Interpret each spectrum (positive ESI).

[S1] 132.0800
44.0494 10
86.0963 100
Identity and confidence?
Ion formula probably C9H10N+. Much of the strong signal is not assigned to this ion. The spectrum may be mixed. Retention time: 5.0 min. Energy setting: 50.

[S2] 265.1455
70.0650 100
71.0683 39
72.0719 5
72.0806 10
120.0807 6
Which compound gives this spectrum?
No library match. Formula: undetermined. Low-mass fragments fit 120.0807 C8H10N+, 72.0806 C4H10N+, 70.0650 C4H8N+. Retention time: 4.7 min. Energy setting: 50.

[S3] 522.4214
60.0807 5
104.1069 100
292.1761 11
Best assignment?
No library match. Formula: undetermined. Low-mass fragments fit 104.1069 C5H14NO+, 60.0807 C3H10N+. Retention time: 3.6 min. Energy setting: 50.

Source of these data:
MS platform: Thermo Orbitrap Exploris 240
Run type: pooled QC
Sample: material: Bacterial cells
Data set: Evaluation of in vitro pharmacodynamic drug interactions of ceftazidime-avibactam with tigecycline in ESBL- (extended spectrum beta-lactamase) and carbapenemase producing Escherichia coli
